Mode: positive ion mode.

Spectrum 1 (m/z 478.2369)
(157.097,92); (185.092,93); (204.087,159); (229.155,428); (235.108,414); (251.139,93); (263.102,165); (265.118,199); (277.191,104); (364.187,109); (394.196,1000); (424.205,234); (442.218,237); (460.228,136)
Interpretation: Best ion formula, uncertain: C20H36N3O10+. Retention 1.5 min.
Fragment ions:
- m/z 157.097 C7H13N2O2+
- m/z 185.092 C8H13N2O3+
- m/z 204.087 C8H14NO5+
- m/z 229.155 C11H21N2O3+
- m/z 235.108 C12H15N2O3+
- m/z 251.139 C13H19N2O3+
- m/z 277.191 C16H25N2O2+
- m/z 364.187 C18H26N3O5+
- m/z 394.196 C19H28N3O6+ loss of CH8O4
- m/z 442.218 C20H32N3O8+ loss of 2 H2O
- m/z 460.228 C20H34N3O9+ loss of H2O
Candidates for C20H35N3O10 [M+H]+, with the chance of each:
- CC(C)CC(NC(=O)C1CCCN1C(=O)C(CO)NCC(=O)C(O)C(O)C(O)CO)C(=O)O (in silico) 6%
- CCC(C)C(NC(=O)C1CCCN1C(=O)C(CO)NCC(=O)C(O)C(O)C(O)CO)C(=O)O (in silico) 4%
- not listed 90%

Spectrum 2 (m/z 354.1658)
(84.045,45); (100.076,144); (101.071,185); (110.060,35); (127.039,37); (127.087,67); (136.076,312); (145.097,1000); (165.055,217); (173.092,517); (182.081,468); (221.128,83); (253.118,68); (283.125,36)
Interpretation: [M+H]+ of C16H23N3O6; a weak lead is Ala-Thr-Tyr, CC(N)C(=O)NC(C(=O)NC(Cc1ccc(O)cc1)C(=O)O)C(C)O or something close to it. Class: Polypeptides. Retention 0.6 min.
Fragment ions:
- m/z 84.045 C4H6NO+
- m/z 100.076 C5H10NO+
- m/z 101.071 C4H9N2O+
- m/z 127.087 C6H11N2O+
- m/z 136.076 C8H10NO+
- m/z 145.097 C6H13N2O2+
- m/z 165.055 C9H9O3+
- m/z 173.092 C7H13N2O3+
- m/z 182.081 C9H12NO3+
- m/z 221.128 C12H17N2O2+
- m/z 253.118 C12H17N2O4+
Candidates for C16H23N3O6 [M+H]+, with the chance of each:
- Thr-Ala-Tyr, CC(NC(=O)C(N)C(C)O)C(=O)NC(Cc1ccc(O)cc1)C(=O)O 7%
- Ala-Thr-Tyr, CC(N)C(=O)NC(C(=O)NC(Cc1ccc(O)cc1)C(=O)O)C(C)O 4%
- not listed 89%

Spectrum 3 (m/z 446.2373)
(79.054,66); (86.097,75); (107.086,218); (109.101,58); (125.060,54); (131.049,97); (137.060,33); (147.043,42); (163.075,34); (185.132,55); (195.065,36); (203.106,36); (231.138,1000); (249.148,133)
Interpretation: Ion C21H36NO9+, likely [M+NH4]+ of C21H32O9; structure open. Retention 2.3 min.
Fragment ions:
- m/z 79.054 C6H7+
- m/z 107.086 C8H11+
- m/z 109.101 C8H13+
- m/z 125.060 C7H9O2+
- m/z 131.049 C9H7O+
- m/z 147.043 C9H7O2+
- m/z 185.132 C14H17+
- m/z 231.138 C15H19O2+
- m/z 249.148 C15H21O3+

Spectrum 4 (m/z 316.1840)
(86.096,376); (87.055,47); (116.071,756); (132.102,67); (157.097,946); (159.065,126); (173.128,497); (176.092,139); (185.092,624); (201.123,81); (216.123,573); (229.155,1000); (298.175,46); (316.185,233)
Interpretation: By mass alone: 173.128 C8H17N2O2+, 116.071 C5H10NO2+, 86.096 C5H12N+. Often a marker: 86.096 (leucine or isoleucine immonium); isomers are possible. Retention 1.5 min.

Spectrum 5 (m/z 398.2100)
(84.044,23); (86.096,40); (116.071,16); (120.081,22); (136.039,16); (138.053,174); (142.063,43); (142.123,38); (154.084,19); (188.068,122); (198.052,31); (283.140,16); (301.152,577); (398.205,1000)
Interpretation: By mass alone: 142.123 C8H16NO+, 86.096 C5H12N+. Retention 2.3 min.

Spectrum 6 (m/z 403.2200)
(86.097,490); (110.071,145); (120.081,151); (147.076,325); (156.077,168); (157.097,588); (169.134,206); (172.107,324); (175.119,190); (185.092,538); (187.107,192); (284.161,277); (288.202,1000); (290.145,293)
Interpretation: By mass alone: 172.107 C7H14N3O2+, 169.134 C9H17N2O+, 157.097 C7H13N2O2+, 156.077 C6H10N3O2+, 147.076 C5H11N2O3+, 120.081 C8H10N+, 110.071 C5H8N3+, 86.097 C5H12N+. Often a marker: 120.081 (phenylalanine immonium), 86.097 (leucine or isoleucine immonium); isomers are possible. Retention 0.5 min.

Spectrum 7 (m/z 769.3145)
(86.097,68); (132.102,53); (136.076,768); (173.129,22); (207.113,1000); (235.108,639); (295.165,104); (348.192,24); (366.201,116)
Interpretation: By mass alone: 136.076 C8H10NO+, 132.102 C6H14NO2+, 86.097 C5H12N+. Often a marker: 136.076 (tyrosine immonium); isomers are possible. Retention 2.1 min.

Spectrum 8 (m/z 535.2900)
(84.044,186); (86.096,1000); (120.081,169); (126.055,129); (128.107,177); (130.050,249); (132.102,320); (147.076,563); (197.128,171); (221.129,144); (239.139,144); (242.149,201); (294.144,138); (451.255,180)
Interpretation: By mass alone: 147.076 C5H11N2O3+, 132.102 C6H14NO2+, 130.050 C5H8NO3+, 126.055 C6H8NO2+, 120.081 C8H10N+, 86.096 C5H12N+, 84.044 C4H6NO+. Often a marker: 120.081 (phenylalanine immonium), 86.096 (leucine or isoleucine immonium), 84.044 (glutamate or glutamine fragment); isomers are possible. Retention 2.3 min.

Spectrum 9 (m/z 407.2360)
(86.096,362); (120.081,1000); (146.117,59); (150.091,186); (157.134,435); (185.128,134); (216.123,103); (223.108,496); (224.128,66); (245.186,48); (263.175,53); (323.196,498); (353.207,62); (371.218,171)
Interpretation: By mass alone: 157.134 C8H17N2O+, 150.091 C9H12NO+, 146.117 C7H16NO2+, 120.081 C8H10N+, 86.096 C5H12N+. Often a marker: 120.081 (phenylalanine immonium), 86.096 (leucine or isoleucine immonium); isomers are possible. Retention 2.3 min.

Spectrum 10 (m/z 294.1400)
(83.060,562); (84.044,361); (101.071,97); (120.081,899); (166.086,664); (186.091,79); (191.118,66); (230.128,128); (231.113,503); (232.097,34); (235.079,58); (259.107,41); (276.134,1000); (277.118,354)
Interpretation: By mass alone: 101.071 C4H9N2O+, 84.044 C4H6NO+, 83.060 C4H7N2+. Often a marker: 84.044 (glutamate or glutamine fragment); isomers are possible. Retention 0.9 min.

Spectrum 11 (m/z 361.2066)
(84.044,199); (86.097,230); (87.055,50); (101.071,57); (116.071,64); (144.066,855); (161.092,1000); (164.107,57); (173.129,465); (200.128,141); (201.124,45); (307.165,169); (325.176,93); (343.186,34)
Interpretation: Ion C15H29N4O6+, likely [M+H]+ of C15H28N4O6; structure open. This scan alone may not settle the call. Retention 1.3 min.
Fragment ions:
- m/z 84.044 C4H6NO+
- m/z 86.097 C5H12N+
- m/z 87.055 C3H7N2O+
- m/z 101.071 C4H9N2O+
- m/z 116.071 C5H10NO2+
- m/z 144.066 C6H10NO3+
- m/z 161.092 C6H13N2O3+
- m/z 164.107 C10H14NO+
- m/z 173.129 C8H17N2O2+
- m/z 200.128 C10H18NO3+
- m/z 201.124 C9H17N2O3+

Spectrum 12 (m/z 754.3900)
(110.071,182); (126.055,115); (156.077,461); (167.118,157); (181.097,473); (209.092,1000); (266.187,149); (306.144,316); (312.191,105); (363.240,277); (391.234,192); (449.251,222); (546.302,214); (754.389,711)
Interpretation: Ion C36H52N9O9+, likely [M+H]+ of C36H51N9O9; structure open. Retention 1.8 min.
Fragment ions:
- m/z 110.071 C5H8N3+
- m/z 126.055 C6H8NO2+
- m/z 156.077 C6H10N3O2+
- m/z 167.118 C9H15N2O+
- m/z 181.097 C9H13N2O2+
- m/z 209.092 C10H13N2O3+
- m/z 266.187 C14H24N3O2+
- m/z 754.389 C36H52N9O9+ (precursor)
Candidates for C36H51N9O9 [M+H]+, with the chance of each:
- CC(C)C(NC(=O)C1CCCN1C(=O)C1CCCN1C(=O)C1CCCN1C(=O)C1CCCN1C(=O)C1CCC(=O)N1)C(=O)NC(Cc1cnc[nH]1)C(=O)O (in silico) 22%
- not listed 78%

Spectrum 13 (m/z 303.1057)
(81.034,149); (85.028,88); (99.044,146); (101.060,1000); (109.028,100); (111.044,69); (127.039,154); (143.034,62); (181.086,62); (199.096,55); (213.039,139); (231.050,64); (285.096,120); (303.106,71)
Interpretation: Best ion formula, uncertain: C13H19O8+. This ion alone may not settle the call. Retention 0.7 min.
Fragment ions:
- m/z 81.034 C5H5O+
- m/z 85.028 C4H5O2+
- m/z 99.044 C5H7O2+
- m/z 101.060 C5H9O2+
- m/z 109.028 C6H5O2+
- m/z 111.044 C6H7O2+
- m/z 127.039 C6H7O3+
- m/z 143.034 C6H7O4+
- m/z 181.086 C10H13O3+
- m/z 199.096 C10H15O4+
- m/z 213.039 C9H9O6+ loss of C4H10O2
- m/z 231.050 C9H11O7+ loss of C4H8O
- m/z 285.096 C13H17O7+ loss of H2O
- m/z 303.106 C13H19O8+ (precursor)

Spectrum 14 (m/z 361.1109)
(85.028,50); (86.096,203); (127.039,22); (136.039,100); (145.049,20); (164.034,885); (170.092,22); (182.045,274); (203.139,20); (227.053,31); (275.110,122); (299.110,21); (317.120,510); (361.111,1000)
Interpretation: Precursor loses CO2 to 317.120, C3H2O3 to 275.110. By mass alone: 86.096 C5H12N+, 85.028 C4H5O2+. Often a marker: 86.096 (leucine or isoleucine immonium); isomers are possible. Retention 0.7 min.

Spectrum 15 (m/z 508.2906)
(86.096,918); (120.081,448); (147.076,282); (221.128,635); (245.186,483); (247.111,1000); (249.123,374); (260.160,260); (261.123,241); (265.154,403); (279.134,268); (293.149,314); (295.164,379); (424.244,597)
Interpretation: By mass alone: 147.076 C5H11N2O3+, 120.081 C8H10N+, 86.096 C5H12N+. Often a marker: 120.081 (phenylalanine immonium), 86.096 (leucine or isoleucine immonium); isomers are possible. Retention 2.2 min.

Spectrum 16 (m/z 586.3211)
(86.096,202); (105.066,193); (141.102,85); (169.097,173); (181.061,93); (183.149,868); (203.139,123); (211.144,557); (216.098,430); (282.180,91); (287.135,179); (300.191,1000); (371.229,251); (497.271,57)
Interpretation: Ion C25H44N7O9+, likely [M+H]+ of C25H43N7O9; structure open. Retention 1.5 min.
Fragment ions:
- m/z 86.096 C5H12N+
- m/z 105.066 C3H9N2O2+
- m/z 141.102 C7H13N2O+
- m/z 169.097 C8H13N2O2+
- m/z 181.061 C8H9N2O3+
- m/z 183.149 C10H19N2O+
- m/z 203.139 C9H19N2O3+
- m/z 211.144 C11H19N2O2+
- m/z 216.098 C8H14N3O4+
- m/z 282.180 C14H24N3O3+
- m/z 300.191 C14H26N3O4+
- m/z 497.271 C22H37N6O7+ loss of C3H7NO2

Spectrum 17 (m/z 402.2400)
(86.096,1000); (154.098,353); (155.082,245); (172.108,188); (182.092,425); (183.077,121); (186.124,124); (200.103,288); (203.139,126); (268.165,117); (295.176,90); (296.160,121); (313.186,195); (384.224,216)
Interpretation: By mass alone: 172.108 C7H14N3O2+, 155.082 C7H11N2O2+, 154.098 C7H12N3O+, 86.096 C5H12N+. Often a marker: 86.096 (leucine or isoleucine immonium); isomers are possible. Retention 0.7 min.

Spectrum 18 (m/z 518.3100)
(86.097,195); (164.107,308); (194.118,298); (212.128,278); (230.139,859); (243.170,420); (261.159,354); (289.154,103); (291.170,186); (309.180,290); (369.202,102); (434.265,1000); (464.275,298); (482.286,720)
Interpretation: By mass alone: 164.107 C10H14NO+, 86.097 C5H12N+. Often a marker: 86.097 (leucine or isoleucine immonium); isomers are possible. Retention 2.7 min.

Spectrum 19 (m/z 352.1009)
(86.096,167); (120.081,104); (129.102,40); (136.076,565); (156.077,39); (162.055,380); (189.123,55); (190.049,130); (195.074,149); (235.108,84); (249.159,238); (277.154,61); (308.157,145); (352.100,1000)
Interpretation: Precursor loses C6H10O5 to 190.049. By mass alone: 136.076 C8H10NO+, 129.102 C6H13N2O+, 120.081 C8H10N+, 86.096 C5H12N+. Often a marker: 136.076 (tyrosine immonium), 120.081 (phenylalanine immonium), 86.096 (leucine or isoleucine immonium); isomers are possible. Retention 1.3 min.

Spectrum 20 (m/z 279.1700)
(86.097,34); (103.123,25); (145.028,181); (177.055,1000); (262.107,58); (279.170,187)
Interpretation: [M+H]+ of C15H22N2O3; best candidate, uncertain: Feruloylcadaverine, COc1cc(C=CC(=O)NCCCCCN)ccc1O. Class: Cinnamic acids and derivatives. Retention 1.9 min.
Fragment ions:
- m/z 145.028 C9H5O2+
- m/z 177.055 C10H9O3+
- m/z 279.170 C15H23N2O3+ (precursor)
Candidates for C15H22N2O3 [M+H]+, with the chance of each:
- Feruloylcadaverine, COc1cc(C=CC(=O)NCCCCCN)ccc1O 62%
- not listed 38%

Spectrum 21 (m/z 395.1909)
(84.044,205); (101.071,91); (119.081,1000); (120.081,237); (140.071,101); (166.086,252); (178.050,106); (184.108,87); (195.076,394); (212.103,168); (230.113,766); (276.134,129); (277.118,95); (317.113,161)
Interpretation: [M+H]+ of C18H26N4O6; probably Thr-Gln-Phe, CC(O)C(N)C(=O)NC(CCC(N)=O)C(=O)NC(Cc1ccccc1)C(=O)O or a near isomer. Retention 1.5 min.
Fragment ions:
- m/z 84.044 C4H6NO+
- m/z 101.071 C4H9N2O+
- m/z 119.081 C4H11N2O2+
- m/z 120.081 C8H10N+
- m/z 140.071 C7H10NO2+
- m/z 166.086 C9H12NO2+
- m/z 178.050 C9H8NO3+
- m/z 184.108 C8H14N3O2+
- m/z 195.076 C9H11N2O3+
- m/z 212.103 C9H14N3O3+
- m/z 230.113 C9H16N3O4+
- m/z 276.134 C14H18N3O3+
- m/z 277.118 C14H17N2O4+
- m/z 317.113 C16H17N2O5+ loss of C2H10N2O
Candidates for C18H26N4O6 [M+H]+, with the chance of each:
- Thr-Gln-Phe, CC(O)C(N)C(=O)NC(CCC(N)=O)C(=O)NC(Cc1ccccc1)C(=O)O 72%
- not listed 28%

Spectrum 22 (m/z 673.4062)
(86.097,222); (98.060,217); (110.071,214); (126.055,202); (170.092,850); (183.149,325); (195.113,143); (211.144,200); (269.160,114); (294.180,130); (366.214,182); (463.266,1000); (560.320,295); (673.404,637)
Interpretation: Ranked ion formulas (unconfirmed): C38H53N6O5+, score 0.08. By mass alone: 170.092 C7H12N3O2+, 126.055 C6H8NO2+, 110.071 C5H8N3+, 98.060 C5H8NO+, 86.097 C5H12N+. Often a marker: 110.071 (histidine immonium), 86.097 (leucine or isoleucine immonium); isomers are possible. Retention 1.9 min.

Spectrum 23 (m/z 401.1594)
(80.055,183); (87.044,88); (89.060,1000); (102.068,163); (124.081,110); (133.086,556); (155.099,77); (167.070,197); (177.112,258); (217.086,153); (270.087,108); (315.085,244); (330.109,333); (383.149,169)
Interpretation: Probably not a sample metabolite as such: calcium adduct ion, CaC16H29N2O7+. Retention 2.7 min.

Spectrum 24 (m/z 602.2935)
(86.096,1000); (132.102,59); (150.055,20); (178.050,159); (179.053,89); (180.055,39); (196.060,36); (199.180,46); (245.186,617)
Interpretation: By mass alone: 132.102 C6H14NO2+, 86.096 C5H12N+. Often a marker: 86.096 (leucine or isoleucine immonium); isomers are possible. Retention 2.0 min.

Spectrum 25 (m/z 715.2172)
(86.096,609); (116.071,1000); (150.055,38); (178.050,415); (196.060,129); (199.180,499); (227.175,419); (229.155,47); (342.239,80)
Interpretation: Best ion formula, uncertain: C30H39N2O18+. This scan alone may not settle the call. Retention 2.0 min.
Fragment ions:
- m/z 86.096 C5H12N+
- m/z 116.071 C5H10NO2+
- m/z 178.050 C9H8NO3+
- m/z 196.060 C9H10NO4+
- m/z 199.180 C11H23N2O+
- m/z 227.175 C12H23N2O2+
- m/z 229.155 C11H21N2O3+
Candidates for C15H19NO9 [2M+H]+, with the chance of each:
- HMBOA + O-Hex, COc1ccc2c(c1)OC(OC1OC(CO)C(O)C(O)C1O)C(=O)N2 30%
- not listed 70%

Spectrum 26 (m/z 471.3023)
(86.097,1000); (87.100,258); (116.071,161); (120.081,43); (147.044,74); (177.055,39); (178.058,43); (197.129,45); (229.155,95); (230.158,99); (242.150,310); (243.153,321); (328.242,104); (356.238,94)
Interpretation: Best ion formula, uncertain: C22H40N5O6+. What was isolated is the M+1 isotope of that ion. Retention 2.6 min.

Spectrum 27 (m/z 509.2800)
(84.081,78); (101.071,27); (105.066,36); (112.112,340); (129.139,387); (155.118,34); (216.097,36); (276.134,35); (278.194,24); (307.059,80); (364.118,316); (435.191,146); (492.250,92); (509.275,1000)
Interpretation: By mass alone: 155.118 C8H15N2O+, 129.139 C7H17N2+, 112.112 C7H14N+, 105.066 C3H9N2O2+, 101.071 C4H9N2O+, 84.081 C5H10N+. Often a marker: 84.081 (lysine or pipecolate immonium); isomers are possible. Retention 1.5 min.

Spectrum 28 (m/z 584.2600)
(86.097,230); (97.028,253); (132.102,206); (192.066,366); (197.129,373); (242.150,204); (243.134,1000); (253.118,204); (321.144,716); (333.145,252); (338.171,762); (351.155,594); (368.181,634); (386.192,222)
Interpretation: Ranked ion formulas (unconfirmed): C30H38N3O9+, score 0.44. By mass alone: 132.102 C6H14NO2+, 97.028 C5H5O2+, 86.097 C5H12N+. Often a marker: 86.097 (leucine or isoleucine immonium); isomers are possible. Retention 0.6 min.

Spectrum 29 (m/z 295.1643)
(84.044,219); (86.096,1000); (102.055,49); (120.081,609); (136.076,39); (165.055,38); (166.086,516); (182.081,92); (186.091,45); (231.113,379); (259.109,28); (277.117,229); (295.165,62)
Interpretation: [M+H]+ of C15H22N2O4; a weak lead is H-Leu-Tyr-OH, CC(C)CC(N)C(=O)NC(Cc1ccc(O)cc1)C(=O)O or something close to it. Class: Carboxylic acids and derivatives. Retention 1.2 min.
Fragment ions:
- m/z 84.044 C4H6NO+
- m/z 86.096 C5H12N+
- m/z 102.055 C4H8NO2+
- m/z 120.081 C8H10N+
- m/z 166.086 C9H12NO2+
- m/z 182.081 C9H12NO3+
- m/z 186.091 C12H12NO+
- m/z 231.113 C13H15N2O2+ loss of C2H8O2
- m/z 295.165 C15H23N2O4+ (precursor)
Candidates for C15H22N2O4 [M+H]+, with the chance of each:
- H-Leu-Tyr-OH, CC(C)CC(N)C(=O)NC(Cc1ccc(O)cc1)C(=O)O 55%
- Ile-Tyr, CCC(C)C(N)C(=O)NC(Cc1ccc(O)cc1)C(=O)O 11%
- not listed 34%

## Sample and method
Species: Zea mays, Bacillus subtilis
Instrument: Q-Exactive
Preparation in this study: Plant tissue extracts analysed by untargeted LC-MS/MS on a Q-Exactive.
Material: seed
Time: time point T4
Study: Corn Time Laps II
Accession: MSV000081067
